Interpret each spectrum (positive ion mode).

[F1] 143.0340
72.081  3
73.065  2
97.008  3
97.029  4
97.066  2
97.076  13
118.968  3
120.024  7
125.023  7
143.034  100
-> C6H7O4+; most likely C6H6O4 as [M+H]+. No structure assigned. Retention 429 s.

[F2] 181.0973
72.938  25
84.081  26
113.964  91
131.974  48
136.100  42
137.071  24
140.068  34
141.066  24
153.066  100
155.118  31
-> Best ion formula, uncertain: C9H13N2O2+. Confidence 0.65. Retention 430 s.
Annotated peaks: 84.081 C5H10N+ (loss of C4H3NO2) | 136.100 C8H12N2+• | 137.071 C7H9N2O+ (loss of C2H4O) | 141.066 C6H9N2O2+ (loss of C3H4) | 153.066 C7H9N2O2+ (loss of C2H4)

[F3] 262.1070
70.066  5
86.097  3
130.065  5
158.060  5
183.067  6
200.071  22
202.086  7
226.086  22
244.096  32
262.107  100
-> C14H16NO4+; most likely C14H15NO4 as [M+H]+. No structure assigned. Confidence 0.83. Retention 432 s.
Annotated peaks: 70.066 C4H8N+ | 130.065 C9H8N+ | 158.060 C10H8NO+ | 183.067 C12H9NO+• | 200.071 C12H10NO2+ (loss of C2H6O2) | 202.086 C12H12NO2+ (loss of C2H4O2) | 226.086 C14H12NO2+ (loss of 2 H2O) | 262.107 C14H16NO4+ precursor

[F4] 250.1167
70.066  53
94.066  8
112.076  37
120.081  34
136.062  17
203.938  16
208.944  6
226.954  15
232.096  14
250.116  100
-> C10H17N3NaO3+; most likely C10H17N3O3 as [M+Na]+. No structure assigned. Class: Carboxylic acids and derivatives. This ion alone may not settle the call. Confidence 0.78. Retention 433 s.
Annotated peaks: 70.066 C4H8N+ | 94.066 C6H8N+ | 112.076 C6H10NO+ | 120.081 C8H10N+ | 250.116 C10H17N3NaO3+ precursor

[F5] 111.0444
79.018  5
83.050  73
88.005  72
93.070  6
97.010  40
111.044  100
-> Best ion formula, uncertain: C6H7O2+. Retention 434 s.

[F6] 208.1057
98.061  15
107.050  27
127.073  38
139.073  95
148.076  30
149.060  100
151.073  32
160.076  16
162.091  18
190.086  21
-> Fragments with one fitting formula: 98.061 C5H8NO+. Formula: undetermined. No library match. Retention 435 s.

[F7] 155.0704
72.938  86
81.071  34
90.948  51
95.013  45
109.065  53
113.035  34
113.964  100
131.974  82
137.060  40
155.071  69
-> The ion is C8H11O3+. Much of the strong signal is not assigned to this ion. Retention 436 s.

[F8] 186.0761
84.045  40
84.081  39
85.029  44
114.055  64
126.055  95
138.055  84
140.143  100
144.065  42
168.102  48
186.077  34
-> The ion is C8H12NO4+. Confidence 0.99. Retention 437 s.
Annotated peaks: 84.045 C4H6NO+ | 84.081 C5H10N+ | 85.029 C4H5O2+ | 114.055 C5H8NO2+ (loss of C3H4O2) | 126.055 C6H8NO2+ (loss of C2H4O2) | 138.055 C7H8NO2+ (loss of CH4O2) | 144.065 C6H10NO3+ (loss of C2H2O) | 186.077 C8H12NO4+ precursor

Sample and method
MS platform: Q Exactive
Extract: methanol
Run type: medium control
Medium: MYM
Project: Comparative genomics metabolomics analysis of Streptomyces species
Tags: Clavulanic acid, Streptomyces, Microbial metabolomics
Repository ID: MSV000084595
